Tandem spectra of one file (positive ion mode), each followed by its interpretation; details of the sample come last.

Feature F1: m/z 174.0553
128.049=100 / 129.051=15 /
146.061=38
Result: [M+H]+ of C10H7NO2; best candidate, uncertain: 2-quinolinecarboxylic acid, O=C(O)c1ccc2ccccc2n1. RT = 1.4 min.
Assigned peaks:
- 128.049: C9H6N+
- 146.061: C9H8NO+
Candidates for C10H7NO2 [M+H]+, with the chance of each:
- 2-quinolinecarboxylic acid, O=C(O)c1ccc2ccccc2n1 0.64
- other 0.36

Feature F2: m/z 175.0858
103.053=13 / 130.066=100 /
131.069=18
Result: Low-mass fragments fit 130.066 C9H8N+, 103.053 C8H7+. RT = 2.6 min

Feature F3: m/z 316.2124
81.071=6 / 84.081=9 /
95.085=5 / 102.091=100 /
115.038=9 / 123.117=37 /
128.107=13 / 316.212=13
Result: Likely formula C16H29NO5 ([M+H]+, ion C16H30NO5+). Likely class: Fatty Acyls. RT = 2.6 min.
Assigned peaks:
- 81.071: C6H9+
- 84.081: C5H10N+
- 95.085: C7H11+
- 102.091: C5H12NO+
- 115.038: C5H7O3+
- 123.117: C9H15+
- 128.107: C7H14NO+
- 316.212: C16H30NO5+ precursor
Candidates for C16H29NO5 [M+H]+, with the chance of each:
- COC(=O)CCC(=O)OCCN1C(C)(C)CC(O)CC1(C)C 0.11
- CC1(C)CC(OC(=O)CCCC(=O)O)CC(C)(C)N1CCO (in silico) 0.03
- COC(=O)CCC(=O)OC1CC(C)(C)N(CCO)C(C)(C)C1 (in silico) 0.03
- other 0.83

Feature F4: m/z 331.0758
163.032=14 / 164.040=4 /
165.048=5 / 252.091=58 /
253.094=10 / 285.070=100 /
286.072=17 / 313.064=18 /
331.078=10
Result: Ion formula probably C16H15N2O4S+. RT = 3.1 min.
Assigned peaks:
- 163.032: C8H7N2S+
- 165.048: C8H9N2S+
- 285.070: C15H13N2O2S+
- 313.064: C16H13N2O3S+
- 331.078: C16H15N2O4S+ precursor

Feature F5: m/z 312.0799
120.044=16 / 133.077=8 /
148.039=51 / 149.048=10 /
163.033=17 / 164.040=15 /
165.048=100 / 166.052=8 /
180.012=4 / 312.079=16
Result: Ion formula probably C16H14N3O2S+. RT = 3.1 min.
Assigned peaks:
- 120.044: C7H6NO+
- 133.077: C8H9N2+
- 148.039: C8H6NO2+
- 164.040: C8H8N2S+•
- 165.048: C8H9N2S+
- 180.012: C8H6NO2S+
- 312.079: C16H14N3O2S+ precursor

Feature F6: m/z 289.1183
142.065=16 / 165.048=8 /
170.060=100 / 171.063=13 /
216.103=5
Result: Ion formula probably C15H17N2O4+. This ion alone may not settle the call. RT = 3.3 min.
Assigned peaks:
- 142.065: C10H8N+
- 170.060: C11H8NO+

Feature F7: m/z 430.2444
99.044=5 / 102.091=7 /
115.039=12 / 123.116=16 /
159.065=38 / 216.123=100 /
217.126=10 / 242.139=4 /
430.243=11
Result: [M+H]+ of C21H35NO8, probably COC(=O)CCC(=O)OCCN1C(C)(C)CC(OC(=O)CCC(=O)OC)CC1(C)C. Likely class: Carboxylic acids and derivatives. RT = 3.5 min.
Assigned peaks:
- 99.044: C5H7O2+
- 102.091: C5H12NO+
- 115.039: C5H7O3+
- 123.116: C9H15+
- 159.065: C7H11O4+
- 216.123: C10H18NO4+
- 242.139: C12H20NO4+
- 430.243: C21H36NO8+ precursor
Candidates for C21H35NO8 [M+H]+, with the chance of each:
- COC(=O)CCC(=O)OCCN1C(C)(C)CC(OC(=O)CCC(=O)OC)CC1(C)C 0.78
- other 0.22

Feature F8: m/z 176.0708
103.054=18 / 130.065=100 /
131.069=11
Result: [M+H]+ of C10H9NO2, probably Indole-3-acetic acid, O=C(O)Cc1c[nH]c2ccccc12. RT = 3.5 min.
Assigned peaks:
- 103.054: C8H7+
- 130.065: C9H8N+ indolylmethyl (quinolinium)
Candidates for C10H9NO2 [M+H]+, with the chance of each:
- Indole-3-acetic acid, O=C(O)Cc1c[nH]c2ccccc12 0.71
- other 0.29

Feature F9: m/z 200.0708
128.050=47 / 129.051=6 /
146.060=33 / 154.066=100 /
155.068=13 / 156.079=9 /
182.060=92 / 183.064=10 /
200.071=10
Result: [M+H]+ of C12H9NO2, probably 3-quinolin-2-ylprop-2-enoic acid, O=C(O)C=Cc1ccc2ccccc2n1. RT = 3.5 min.
Assigned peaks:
- 128.050: C9H6N+
- 146.060: C9H8NO+
- 154.066: C11H8N+
- 182.060: C12H8NO+
- 200.071: C12H10NO2+ precursor
Candidates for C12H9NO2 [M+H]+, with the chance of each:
- 3-quinolin-2-ylprop-2-enoic acid, O=C(O)C=Cc1ccc2ccccc2n1 0.74
- other 0.26

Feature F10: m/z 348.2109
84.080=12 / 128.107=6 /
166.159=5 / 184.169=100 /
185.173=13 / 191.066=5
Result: Candidate ion formulas, none certain: C19H30N3OS+ (score 0.54, explains 70%). The first would be C19H29N3OS as [M+H]+. Under C19H30N3OS+: main product ions: 184.169 C11H22NO+, 166.159 C11H20N+, 128.107 C7H14NO+, 84.080 C5H10N+. RT = 3.6 min

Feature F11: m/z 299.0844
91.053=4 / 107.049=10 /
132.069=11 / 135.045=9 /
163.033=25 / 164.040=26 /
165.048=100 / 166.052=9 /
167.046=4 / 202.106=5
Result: Candidate ion formulas, none certain: C16H15N2O2S+ (score 0.11, explains 64%). RT = 3.7 min

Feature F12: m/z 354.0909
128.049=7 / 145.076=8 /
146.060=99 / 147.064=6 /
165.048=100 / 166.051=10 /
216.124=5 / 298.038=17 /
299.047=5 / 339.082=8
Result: Candidate ion formulas, none certain: C18H16N3O3S+ (score 0.64, explains 74%). Under C18H16N3O3S+: main product ions: 299.047 C15H11N2O3S+, 165.048 C8H9N2S+, 146.060 C9H8NO+, 145.076 C9H9N2+, 128.049 C9H6N+. RT = 3.7 min

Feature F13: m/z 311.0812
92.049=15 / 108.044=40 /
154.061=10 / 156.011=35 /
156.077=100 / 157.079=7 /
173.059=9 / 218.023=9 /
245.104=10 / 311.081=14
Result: [M+H]+ of C12H14N4O4S, probably Sulfadimethoxine, COc1cc(NS(=O)(=O)c2ccc(N)cc2)nc(OC)n1. Likely class: Benzene and substituted derivatives. RT = 3.9 min.
Assigned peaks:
- 92.049: C6H6N+
- 108.044: C6H6NO+
- 154.061: C6H8N3O2+
- 156.011: C6H6NO2S+
- 156.077: C6H10N3O2+
- 218.023: C6H8N3O4S+
- 245.104: C12H13N4O2+
- 311.081: C12H15N4O4S+ precursor
Candidates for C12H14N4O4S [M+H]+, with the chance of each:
- Sulfadimethoxine, COc1cc(NS(=O)(=O)c2ccc(N)cc2)nc(OC)n1 0.79
- sulphamoprine, COc1cc(OC)nc(NS(=O)(=O)c2ccc(N)cc2)n1 0.09
- Sulfadoxine, COc1ncnc(NS(=O)(=O)c2ccc(N)cc2)c1OC 0.05
- other 0.07

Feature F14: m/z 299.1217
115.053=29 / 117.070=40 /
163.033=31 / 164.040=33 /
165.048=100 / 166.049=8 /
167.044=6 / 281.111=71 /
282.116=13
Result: [M+H]+ of C17H18N2OS; best candidate, uncertain: Cc1ccc2nc(SCC(C)(O)c3ccccc3)[nH]c2c1. Likely class: Benzimidazoles. RT = 3.9 min.
Assigned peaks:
- 115.053: C9H7+
- 117.070: C9H9+
- 163.033: C8H7N2S+
- 164.040: C8H8N2S+•
- 165.048: C8H9N2S+
- 281.111: C17H17N2S+
Candidates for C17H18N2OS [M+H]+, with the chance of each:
- Cc1ccc2nc(SCC(C)(O)c3ccccc3)[nH]c2c1 0.64
- other 0.36

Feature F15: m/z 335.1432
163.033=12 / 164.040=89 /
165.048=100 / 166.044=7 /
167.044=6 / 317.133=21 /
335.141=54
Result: Losses from the precursor: H2O to 317.133. Candidate ion formulas, none certain: C17H23N2O3S+ (score 0.63, explains 68%). The first would be C17H22N2O3S as [M+H]+. Under C17H23N2O3S+: main product ions: 317.133 C17H21N2O2S+, 165.048 C8H9N2S+, 163.033 C8H7N2S+. RT = 4.1 min

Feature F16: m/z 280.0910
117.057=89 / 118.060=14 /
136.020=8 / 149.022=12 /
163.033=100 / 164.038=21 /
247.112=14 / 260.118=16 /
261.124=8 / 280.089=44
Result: Candidate ion formulas, none certain: C16H14N3S+ (score 0.24, explains 39%). RT = 4.2 min

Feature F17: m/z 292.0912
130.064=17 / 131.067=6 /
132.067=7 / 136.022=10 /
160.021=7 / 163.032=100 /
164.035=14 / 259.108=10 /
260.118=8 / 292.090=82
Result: Candidate ion formulas, none certain: C17H14N3S+ (score 0.26, explains 47%). RT = 4.5 min

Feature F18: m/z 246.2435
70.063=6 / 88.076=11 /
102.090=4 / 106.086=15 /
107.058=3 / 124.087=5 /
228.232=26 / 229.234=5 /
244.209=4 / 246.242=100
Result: Ion formula C14H32NO2+; adduct and structure open. This scan alone may not settle the call. RT = 4.6 min.
Assigned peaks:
- 228.232: C14H30NO+
- 246.242: C14H32NO2+ precursor

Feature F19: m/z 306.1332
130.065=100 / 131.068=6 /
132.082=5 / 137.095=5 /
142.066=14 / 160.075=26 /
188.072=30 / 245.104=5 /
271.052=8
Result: Losses from the precursor: C6H10O4 to 160.075. Low-mass fragments fit 130.065 C9H8N+. RT = 5.0 min

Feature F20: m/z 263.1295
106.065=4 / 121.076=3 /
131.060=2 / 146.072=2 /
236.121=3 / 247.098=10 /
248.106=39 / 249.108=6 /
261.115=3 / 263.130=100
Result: Candidate ion formulas, none certain: C16H15N4+ (score 0.52, explains 53%). The first would be C16H14N4 as [M+H]+. Under C16H15N4+: main product ions: 247.098 C15H11N4+, 131.060 C8H7N2+, 121.076 C7H9N2+, 106.065 C7H8N+. RT = 5.2 min

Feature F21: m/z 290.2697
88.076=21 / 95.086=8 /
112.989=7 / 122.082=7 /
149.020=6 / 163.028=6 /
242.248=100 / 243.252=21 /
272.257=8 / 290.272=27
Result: Ion formula probably C16H36NO3+. The call may need more than this one scan. RT = 5.3 min.
Assigned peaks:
- 88.076: C4H10NO+
- 95.086: C7H11+
- 242.248: C15H32NO+
- 272.257: C16H34NO2+
- 290.272: C16H36NO3+ precursor
Candidates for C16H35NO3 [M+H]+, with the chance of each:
- N,N-bis(2-hydroxyethyl)dodecan-1-amine oxide, CCCCCCCCCCCC[N+]([O-])(CCO)CCO 0.39
- other 0.61

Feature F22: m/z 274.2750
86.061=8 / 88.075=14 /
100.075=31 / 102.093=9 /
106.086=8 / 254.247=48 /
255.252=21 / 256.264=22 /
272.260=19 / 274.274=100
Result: Ion formula C16H36NO2+; adduct and structure open. RT = 5.4 min

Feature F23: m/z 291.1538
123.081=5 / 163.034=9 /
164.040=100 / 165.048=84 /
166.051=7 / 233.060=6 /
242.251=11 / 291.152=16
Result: Low-mass fragments fit 123.081 C8H11O+. Candidate ion formulas, none certain: C16H23N2OS+ (score 0.40, explains 65%). RT = 5.4 min

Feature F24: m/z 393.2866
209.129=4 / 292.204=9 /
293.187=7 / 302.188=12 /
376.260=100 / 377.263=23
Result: [M+NH4]+ of C21H33N3O3; best candidate, uncertain: CC(C)(C)C(=O)Nc1cc(NC(=O)C(C)(C)C)cc(NC(=O)C(C)(C)C)c1. Likely class: Benzene and substituted derivatives. RT = 5.5 min.
Assigned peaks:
- 209.129: C11H17N2O2+
- 302.188: C19H26O3+•
- 376.260: C21H34N3O3+
Candidates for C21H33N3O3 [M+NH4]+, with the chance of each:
- CC(C)(C)C(=O)Nc1cc(NC(=O)C(C)(C)C)cc(NC(=O)C(C)(C)C)c1 0.67
- N-[3,5-bis(2-methylbutanoylamino)phenyl]-2-methylbutanamide, CCC(C)C(=O)Nc1cc(NC(=O)C(C)CC)cc(NC(=O)C(C)CC)c1 0.05
- other 0.28

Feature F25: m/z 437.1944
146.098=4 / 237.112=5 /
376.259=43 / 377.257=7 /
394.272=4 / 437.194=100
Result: Ion formula probably C24H30NaO6+. RT = 5.6 min

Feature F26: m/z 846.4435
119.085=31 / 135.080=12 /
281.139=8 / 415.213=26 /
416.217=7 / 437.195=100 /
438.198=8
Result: Low-mass fragments fit 135.080 C9H11O+, 119.085 C9H11+. RT = 5.8 min

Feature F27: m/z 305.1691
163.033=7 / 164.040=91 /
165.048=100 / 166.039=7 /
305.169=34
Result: Candidate ion formulas, none certain: C17H25N2OS+ (score 0.66, explains 77%). The first would be C17H24N2OS as [M+H]+. Under C17H25N2OS+: assigned ions: 165.048 C8H9N2S+, 163.033 C8H7N2S+. RT = 5.9 min

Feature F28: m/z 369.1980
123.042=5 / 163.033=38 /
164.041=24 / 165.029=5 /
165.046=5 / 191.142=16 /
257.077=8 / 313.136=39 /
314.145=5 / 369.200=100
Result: Likely formula C22H28N2OS ([M+H]+, ion C22H29N2OS+). RT = 6.0 min.
Assigned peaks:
- 163.033: C8H7N2S+
- 191.142: C13H19O+
- 313.136: C18H21N2OS+
- 314.145: C18H22N2OS+•
- 369.200: C22H29N2OS+ precursor

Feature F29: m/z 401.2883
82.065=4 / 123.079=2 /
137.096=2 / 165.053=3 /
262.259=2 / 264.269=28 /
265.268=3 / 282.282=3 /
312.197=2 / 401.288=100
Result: Low-mass fragments fit 137.096 C9H13O+, 82.065 C5H8N+. RT = 6.2 min

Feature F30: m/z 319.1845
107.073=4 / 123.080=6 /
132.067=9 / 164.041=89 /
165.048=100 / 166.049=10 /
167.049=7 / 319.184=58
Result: Candidate ion formulas, none certain: C18H27N2OS+ (score 0.85, explains 77%). The first would be C18H26N2OS as [M+H]+. Under C18H27N2OS+: main product ions: 167.049 C12H7O+, 165.048 C8H9N2S+, 123.080 C8H11O+. RT = 6.3 min

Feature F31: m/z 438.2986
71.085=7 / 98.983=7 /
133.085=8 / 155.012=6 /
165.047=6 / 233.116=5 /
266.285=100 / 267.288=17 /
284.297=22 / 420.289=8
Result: Low-mass fragments fit 71.085 C5H11+. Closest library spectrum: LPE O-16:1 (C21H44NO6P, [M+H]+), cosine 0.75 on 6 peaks; too weak to name it. RT = 6.6 min

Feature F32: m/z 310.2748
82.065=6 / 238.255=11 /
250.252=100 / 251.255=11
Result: Losses from the precursor: C2H4O2 to 250.252. Candidate ion formulas, none certain: C19H36NO2+ (score 0.82, explains 50%). Under C19H36NO2+: assigned ions: 250.252 C17H32N+, 82.065 C5H8N+. RT = 6.6 min

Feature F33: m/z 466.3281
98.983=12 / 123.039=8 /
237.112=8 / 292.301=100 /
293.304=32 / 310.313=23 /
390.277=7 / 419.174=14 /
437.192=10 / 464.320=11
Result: Ion formula probably C23H49NO6P+. This scan alone may not settle the call. RT = 6.8 min

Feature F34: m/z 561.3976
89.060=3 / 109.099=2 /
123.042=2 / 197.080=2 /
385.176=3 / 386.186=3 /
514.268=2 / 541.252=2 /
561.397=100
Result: Ion formula probably C28H58NaO9+. RT = 7.1 min

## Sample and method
Species: Ceratotherium simum simum
Instrument: maXis
Study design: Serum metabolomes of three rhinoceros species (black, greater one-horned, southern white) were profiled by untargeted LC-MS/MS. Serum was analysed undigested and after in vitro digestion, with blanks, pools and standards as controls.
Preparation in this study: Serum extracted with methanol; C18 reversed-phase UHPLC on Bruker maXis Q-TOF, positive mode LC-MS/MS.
Material: serum
Treatment: digested
Extract: methanol
Project: SD Zoo - Rhino serum - 2020
Repository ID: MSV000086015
